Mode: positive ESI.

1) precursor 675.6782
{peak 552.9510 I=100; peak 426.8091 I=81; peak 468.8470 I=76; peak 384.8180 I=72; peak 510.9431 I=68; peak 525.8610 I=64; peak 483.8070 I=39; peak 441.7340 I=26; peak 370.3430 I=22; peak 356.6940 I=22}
Reads as inorganic or metal-containing ion. Retention time: 2958 s.

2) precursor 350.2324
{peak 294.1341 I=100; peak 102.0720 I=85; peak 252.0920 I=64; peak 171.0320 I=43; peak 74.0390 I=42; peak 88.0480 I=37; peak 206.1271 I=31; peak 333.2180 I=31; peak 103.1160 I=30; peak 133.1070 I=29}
Tentative composition C20H32NO4+. Some main peaks are unassigned, so the spectrum may be mixed. Retention time: 2958 s.

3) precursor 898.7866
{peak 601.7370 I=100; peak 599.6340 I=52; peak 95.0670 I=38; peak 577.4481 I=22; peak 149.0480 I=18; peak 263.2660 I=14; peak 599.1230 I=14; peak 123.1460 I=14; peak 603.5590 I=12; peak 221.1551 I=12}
Tentative composition C57H104NO6+. Some main peaks are unassigned, so the spectrum may be mixed. Retention time: 2958 s.

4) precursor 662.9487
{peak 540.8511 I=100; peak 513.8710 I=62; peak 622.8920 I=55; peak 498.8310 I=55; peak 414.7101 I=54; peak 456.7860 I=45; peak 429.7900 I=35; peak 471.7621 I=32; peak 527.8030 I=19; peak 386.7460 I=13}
Reads as inorganic or metal-containing ion. Retention time: 2958 s.

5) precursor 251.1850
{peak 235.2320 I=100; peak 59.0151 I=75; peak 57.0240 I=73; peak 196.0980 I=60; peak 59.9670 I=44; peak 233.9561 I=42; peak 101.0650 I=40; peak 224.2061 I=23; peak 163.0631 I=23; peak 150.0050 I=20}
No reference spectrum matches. No formula scored well. Retention time: 2958 s.

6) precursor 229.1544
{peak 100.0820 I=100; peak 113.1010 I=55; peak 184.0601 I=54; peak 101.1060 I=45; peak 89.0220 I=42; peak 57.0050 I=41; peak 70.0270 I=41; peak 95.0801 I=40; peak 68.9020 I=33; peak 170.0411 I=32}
Tentative composition C11H21N2O3+. This scan alone may not settle the call. Some main peaks are unassigned, so the spectrum may be mixed. Retention time: 2958 s.

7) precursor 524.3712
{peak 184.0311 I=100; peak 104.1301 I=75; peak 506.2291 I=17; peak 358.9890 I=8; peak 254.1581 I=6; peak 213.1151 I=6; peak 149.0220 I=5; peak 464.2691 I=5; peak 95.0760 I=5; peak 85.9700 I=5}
Tentative composition C26H55NO7P+. Retention time: 2958 s.

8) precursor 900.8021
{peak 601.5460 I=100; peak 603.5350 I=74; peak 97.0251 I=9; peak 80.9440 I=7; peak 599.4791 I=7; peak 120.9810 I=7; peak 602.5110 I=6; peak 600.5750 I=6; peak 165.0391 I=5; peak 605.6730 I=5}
The ion is C57H106NO6+. Retention time: 2958 s.

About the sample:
Organism or sample type: Homo sapiens
Instrument: Orbitrap Eclipse
Study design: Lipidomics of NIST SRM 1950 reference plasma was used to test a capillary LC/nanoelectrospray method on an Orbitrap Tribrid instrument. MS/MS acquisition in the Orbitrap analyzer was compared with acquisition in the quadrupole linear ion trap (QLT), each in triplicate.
Method: MS/MS in quadrupole linear ion trap
Material: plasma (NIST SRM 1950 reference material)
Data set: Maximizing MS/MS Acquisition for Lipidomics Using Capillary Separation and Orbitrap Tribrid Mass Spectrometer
